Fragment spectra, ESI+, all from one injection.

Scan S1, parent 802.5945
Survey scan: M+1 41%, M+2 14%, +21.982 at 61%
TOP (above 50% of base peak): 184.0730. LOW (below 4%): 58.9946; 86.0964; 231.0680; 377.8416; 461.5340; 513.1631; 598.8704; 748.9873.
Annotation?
Probably PC 36:2;O, C44H84NO9P, as [M+H]+. (p = 0.80). RT 11.4 min. CE 27.5.

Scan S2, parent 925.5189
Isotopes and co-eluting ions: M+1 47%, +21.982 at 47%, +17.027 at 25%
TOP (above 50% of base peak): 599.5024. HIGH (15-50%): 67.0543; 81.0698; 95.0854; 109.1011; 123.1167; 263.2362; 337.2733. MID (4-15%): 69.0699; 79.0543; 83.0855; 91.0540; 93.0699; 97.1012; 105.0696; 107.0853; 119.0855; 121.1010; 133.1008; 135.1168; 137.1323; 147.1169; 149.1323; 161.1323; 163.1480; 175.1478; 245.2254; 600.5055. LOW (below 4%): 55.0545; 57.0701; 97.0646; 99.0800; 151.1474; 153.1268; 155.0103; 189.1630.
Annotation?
Fragments with one fitting formula: 163.1480 C12H19+, 161.1323 C12H17+, 149.1323 C11H17+, 147.1169 C11H15+, 137.1323 C10H17+, 135.1168 C10H15+, 133.1008 C10H13+, 123.1167 C9H15+, 121.1010 C9H13+, 119.0855 C9H11+, 109.1011 C8H13+, 107.0853 C8H11+, 97.1012 C7H13+, 95.0854 C7H11+, 93.0699 C7H9+, 83.0855 C6H11+, 81.0698 C6H9+, 79.0543 C6H7+, 69.0699 C5H9+, 67.0543 C5H7+. RT 11.6 min. CE 27.5.

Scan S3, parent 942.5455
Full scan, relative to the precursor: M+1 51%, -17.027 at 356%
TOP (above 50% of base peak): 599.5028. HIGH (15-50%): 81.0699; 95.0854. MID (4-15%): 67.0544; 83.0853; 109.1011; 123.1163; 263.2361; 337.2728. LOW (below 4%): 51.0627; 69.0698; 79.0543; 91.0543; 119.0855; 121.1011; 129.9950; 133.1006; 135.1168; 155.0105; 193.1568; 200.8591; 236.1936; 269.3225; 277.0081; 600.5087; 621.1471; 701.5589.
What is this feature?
Fragments with one fitting formula: 123.1163 C9H15+, 109.1011 C8H13+, 95.0854 C7H11+, 81.0699 C6H9+, 67.0544 C5H7+. RT 11.6 min. CE 27.5.

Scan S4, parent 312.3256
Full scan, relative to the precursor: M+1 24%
TOP (above 50% of base peak): 312.3258 [C20H42NO+ (precursor)]. LOW (below 4%): 57.0703 [C4H9+]; 60.0449 [C2H6NO+]; 71.0857 [C5H11+]; 80.9476; 98.9839; 164.9304; 238.1154; 307.1387.
Identity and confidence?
Tentative composition C20H42NO+. (p = 0.84). RT 12.0 min. CE 27.5.
Structure candidates for C20H41NO [M+H]+, most likely first: N-octadecylacetamide, CCCCCCCCCCCCCCCCCCNC(C)=O, p=0.09; N-octadecan-2-ylacetamide, CCCCCCCCCCCCCCCCC(C)NC(C)=O, p=0.05; 2-octadecan-9-yloxazetidine, CCCCCCCCCC(CCCCCCCC)N1CCO1, p=0.04; other, p=0.82

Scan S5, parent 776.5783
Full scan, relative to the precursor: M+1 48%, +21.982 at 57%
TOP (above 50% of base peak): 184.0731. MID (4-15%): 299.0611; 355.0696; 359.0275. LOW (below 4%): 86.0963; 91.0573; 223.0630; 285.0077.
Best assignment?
Probably PC 34:1;O, C42H82NO9P, as [M+H]+. (p = 0.75). RT 12.0 min. CE 27.5.

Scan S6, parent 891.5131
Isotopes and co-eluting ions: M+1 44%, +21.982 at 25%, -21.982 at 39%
TOP (above 50% of base peak): 120.9656; 385.2730 [C25H37O3+]; 387.2890 [C25H39O3+]; 407.2550; 409.2696; 505.2318 [C25H39NaO7P+]. HIGH (15-50%): 150.1586; 208.9483 [C4H2O8P+]; 507.2470 [C25H41NaO7P+]; 679.6433. MID (4-15%): 67.0542 [C5H7+]; 235.7647; 247.2639; 452.8324.
Annotation?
Tentative composition C50H77NaO10P+. (p = 0.80). RT 12.0 min. CE 27.5.

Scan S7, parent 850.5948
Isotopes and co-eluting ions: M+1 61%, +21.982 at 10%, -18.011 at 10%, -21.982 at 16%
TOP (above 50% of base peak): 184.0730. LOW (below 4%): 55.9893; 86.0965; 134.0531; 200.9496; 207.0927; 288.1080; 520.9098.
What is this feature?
Probably PC 40:6;O, C48H84NO9P, as [M+H]+. (p = 0.71). RT 12.1 min. CE 27.5.

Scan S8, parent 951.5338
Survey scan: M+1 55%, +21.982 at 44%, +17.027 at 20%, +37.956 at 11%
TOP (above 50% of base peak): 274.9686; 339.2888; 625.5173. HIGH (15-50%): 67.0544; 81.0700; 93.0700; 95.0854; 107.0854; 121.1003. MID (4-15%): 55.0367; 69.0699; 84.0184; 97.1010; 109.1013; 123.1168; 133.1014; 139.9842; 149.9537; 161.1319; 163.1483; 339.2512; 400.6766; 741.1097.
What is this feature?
Fragments with one fitting formula: 163.1483 C12H19+, 161.1319 C12H17+, 133.1014 C10H13+, 123.1168 C9H15+, 109.1013 C8H13+, 107.0854 C8H11+, 97.1010 C7H13+, 95.0854 C7H11+, 93.0700 C7H9+, 81.0700 C6H9+, 69.0699 C5H9+, 67.0544 C5H7+. RT 12.1 min. CE 27.5.

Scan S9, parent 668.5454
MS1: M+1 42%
TOP (above 50% of base peak): 227.1273 [C12H19O4+]; 339.2878 [C21H39O3+]. HIGH (15-50%): 189.1111 [C9H17O4+]; 277.2154 [C18H29O2+]; 351.2525 [C21H35O4+]. MID (4-15%): 60.9367; 67.0543 [C5H7+]; 69.0699 [C5H9+]; 71.0857 [C5H11+]; 81.0700 [C6H9+]; 83.0855 [C6H11+]; 95.0857 [C7H11+]; 97.0640 [C6H9O+]; 97.1009 [C7H13+]; 99.0802 [C6H11O+]; 109.1009 [C8H13+]; 111.9386; 112.8735; 135.1168 [C10H15+]; 184.0730; 343.0453; 374.0639; 437.3585; 447.5439; 538.5718; 644.7015.
Annotation?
Tentative composition C39H74NO7+. RT 12.1 min. CE 27.5.

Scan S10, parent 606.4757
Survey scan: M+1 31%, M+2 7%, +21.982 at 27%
TOP (above 50% of base peak): 334.2404 [C17H36NO3S+]; 352.2508 [C17H38NO4S+]. HIGH (15-50%): 124.0061 [C2H6NO3S+]. MID (4-15%): 83.0853 [C6H11+]; 570.4578; 588.4629 [C33H66NO5S+]. LOW (below 4%): 57.0704; 71.0855; 87.0444; 95.0855; 97.1012; 109.0160; 109.1014; 137.1324; 222.1599; 252.2678; 350.0304; 596.4571.
What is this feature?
C33H68NO6S+; most likely C33H67NO6S as [M+H]+. No structure assigned. (p = 0.86). RT 12.1 min. CE 27.5.
Structure candidates for C33H67NO6S [M+H]+, most likely first: CC(C)CCCCCCCCCCCC(O)C(=O)NC(CS(=O)(=O)O)C(O)CCCCCCCCCCCC(C)C (in silico), p=0.07; CCCCCCCCCCCCCCC(O)C(=O)NC(CS(=O)(=O)O)C(O)CCCCCCCCCCCCCC, p=0.04; other, p=0.89

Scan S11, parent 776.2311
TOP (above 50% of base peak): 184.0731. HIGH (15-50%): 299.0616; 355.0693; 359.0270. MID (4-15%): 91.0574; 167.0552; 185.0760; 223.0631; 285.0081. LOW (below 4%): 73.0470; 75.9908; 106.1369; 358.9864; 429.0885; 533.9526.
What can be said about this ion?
Reads as siloxane background ion. (p = 0.95) The spectrum may be mixed. RT 12.2 min. CE 27.5.

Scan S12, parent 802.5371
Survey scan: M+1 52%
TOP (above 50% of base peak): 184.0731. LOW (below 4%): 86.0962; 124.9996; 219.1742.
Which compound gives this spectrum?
Tentative composition C46H77NO8P+. Likely class: Glycerophospholipids. (p = 0.90). RT 12.2 min. CE 27.5.

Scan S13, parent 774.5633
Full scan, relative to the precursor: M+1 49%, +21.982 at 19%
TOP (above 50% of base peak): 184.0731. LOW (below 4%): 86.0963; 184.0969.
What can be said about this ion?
C42H81NO9P+; most likely C42H80NO9P as [M+H]+. No structure assigned. Likely class: Glycerophospholipids. (p = 0.81). RT 12.2 min. CE 27.5.

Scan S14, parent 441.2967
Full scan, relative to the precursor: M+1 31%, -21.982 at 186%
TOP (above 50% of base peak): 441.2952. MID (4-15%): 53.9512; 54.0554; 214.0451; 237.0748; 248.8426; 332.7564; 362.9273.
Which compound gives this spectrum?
Ion formula C26H42NaO4+; adduct and structure open. Another ion of the same compound would help confirm this. RT 12.4 min. CE 27.5.

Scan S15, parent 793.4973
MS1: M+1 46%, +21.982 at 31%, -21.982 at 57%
TOP (above 50% of base peak): 120.9659; 337.2728 [C21H37O3+]; 457.2316 [C21H39NaO7P+]. HIGH (15-50%): 359.2548 [C21H36NaO3+]. MID (4-15%): 195.0022 [C3H9NaO6P+]. LOW (below 4%): 67.0543; 69.0699; 81.0698; 83.0855; 95.0852; 109.1012; 123.1166; 138.9763; 176.9928; 338.2760; 439.2197; 458.2334.
What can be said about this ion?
C42H75NaO10P+; most likely C42H75O10P as [M+Na]+. No structure assigned. (p = 0.73). RT 12.4 min. CE 27.5.

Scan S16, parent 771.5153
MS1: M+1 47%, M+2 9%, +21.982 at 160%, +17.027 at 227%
TOP (above 50% of base peak): 337.2728 [C21H37O3+]. MID (4-15%): 67.0543 [C5H7+]; 69.0700 [C5H9+]; 81.0698 [C6H9+]; 83.0854 [C6H11+]; 95.0854 [C7H11+]; 109.1011 [C8H13+]. LOW (below 4%): 57.0337; 93.0697; 97.1010; 107.0853; 121.1010; 123.1165; 133.1007; 135.1163; 137.1324; 147.1163; 161.1322; 163.1476; 175.1480; 263.2361; 338.2755.
Identity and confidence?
C42H76O10P+; most likely C42H75O10P as [M+H]+. No structure assigned. Likely class: Glycerophospholipids. (p = 0.90). RT 12.4 min. CE 27.5.

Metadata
Acquired on: Thermo Q Exactive Orbitrap
Study design: Heart lipidomics of wild type and CHCHD10 S55L heterozygous knock-in mice fed a control or high fat diet from in utero until 75 days. The study tests how high fat diet alters the heart lipid profile in mutant versus wild type mice.
Run type: pooled QC
Method: positive mode
Sample metadata: treatment: Control Diet; material: Heart; genotype: CHCHD10 S55L Het
Project: Effect of high fat diet on heart lipidome in CHCHD10 mutant mice
